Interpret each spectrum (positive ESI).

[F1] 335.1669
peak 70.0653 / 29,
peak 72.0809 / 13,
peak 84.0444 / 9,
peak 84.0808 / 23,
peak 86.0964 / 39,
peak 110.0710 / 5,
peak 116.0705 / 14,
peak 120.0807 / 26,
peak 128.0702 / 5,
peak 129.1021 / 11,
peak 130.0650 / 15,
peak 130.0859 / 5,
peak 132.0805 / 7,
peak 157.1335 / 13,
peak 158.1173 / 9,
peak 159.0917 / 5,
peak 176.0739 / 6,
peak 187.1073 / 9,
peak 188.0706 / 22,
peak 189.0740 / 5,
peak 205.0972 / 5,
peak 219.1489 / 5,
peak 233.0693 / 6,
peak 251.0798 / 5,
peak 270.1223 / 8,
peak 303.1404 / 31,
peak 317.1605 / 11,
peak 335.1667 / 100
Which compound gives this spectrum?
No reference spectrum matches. Formula: undetermined. Mass differences fit CH4O to 303.1404. Low-mass fragments fit 158.1173 C8H16NO2+, 157.1335 C8H17N2O+, 132.0805 C9H10N+, 130.0650 C9H8N+, 129.1021 C6H13N2O+, 120.0807 C8H10N+, 116.0705 C5H10NO2+, 110.0710 C5H8N3+, 86.0964 C5H12N+, 84.0808 C5H10N+, 84.0444 C4H6NO+, 72.0809 C4H10N+, 70.0653 C4H8N+. RT 91 s.

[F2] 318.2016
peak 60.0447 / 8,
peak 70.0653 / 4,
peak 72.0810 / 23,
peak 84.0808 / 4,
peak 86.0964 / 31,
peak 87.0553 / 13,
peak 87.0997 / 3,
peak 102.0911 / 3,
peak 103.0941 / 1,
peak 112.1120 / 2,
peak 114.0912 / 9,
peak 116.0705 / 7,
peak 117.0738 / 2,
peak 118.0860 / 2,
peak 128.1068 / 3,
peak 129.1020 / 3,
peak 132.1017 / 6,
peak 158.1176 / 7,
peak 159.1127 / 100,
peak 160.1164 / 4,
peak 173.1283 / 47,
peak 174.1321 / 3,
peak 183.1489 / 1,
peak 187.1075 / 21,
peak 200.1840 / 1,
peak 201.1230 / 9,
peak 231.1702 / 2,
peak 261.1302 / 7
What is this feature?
Tentatively Ser-Val-Leu, CC(C)CC(NC(=O)C(NC(=O)C(N)CO)C(C)C)C(=O)O or a related isomer (C14H27N3O5, [M+H]+). RT 92 s.
Peak assignments: 60.0447: C2H6NO+; 70.0653: C4H8N+; 72.0810: C4H10N+; 84.0808: C5H10N+; 86.0964: C5H12N+; 87.0553: C3H7N2O+; 114.0912: C6H12NO+; 116.0705: C5H10NO2+; 132.1017: C6H14NO2+; 158.1176: C8H16NO2+; 159.1127: C7H15N2O2+; 173.1283: C8H17N2O2+; 187.1075: C8H15N2O3+; 201.1230: C9H17N2O3+
Possible structures for C14H27N3O5 [M+H]+ (probability): Ser-Val-Ile, CCC(C)C(NC(=O)C(NC(=O)C(N)CO)C(C)C)C(=O)O 0.20; Ser-Val-Leu, CC(C)CC(NC(=O)C(NC(=O)C(N)CO)C(C)C)C(=O)O 0.15; Ser-Leu-Val, CC(C)CC(NC(=O)C(N)CO)C(=O)NC(C(=O)O)C(C)C 0.07; something else 0.58

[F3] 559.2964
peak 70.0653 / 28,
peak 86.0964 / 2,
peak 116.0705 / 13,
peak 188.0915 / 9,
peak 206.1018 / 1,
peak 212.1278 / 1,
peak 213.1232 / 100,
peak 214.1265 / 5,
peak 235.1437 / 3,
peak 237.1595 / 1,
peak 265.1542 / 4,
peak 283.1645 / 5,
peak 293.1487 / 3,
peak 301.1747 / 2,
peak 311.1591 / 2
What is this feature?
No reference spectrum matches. Formula candidates: C25H43N4O10+ (score 0.28, explains 94%). Low-mass fragments fit 116.0705 C5H10NO2+, 70.0653 C4H8N+. RT 92 s.

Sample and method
Species: Homo sapiens
Mass spectrometer: Q Exactive
Study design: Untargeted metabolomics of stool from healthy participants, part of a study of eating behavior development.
Clinical group: healthy
Method: C18 RP-UHPLC, Q Exactive, positive mode
Extract: ethanol-water (9:1)
Material: stool
Project: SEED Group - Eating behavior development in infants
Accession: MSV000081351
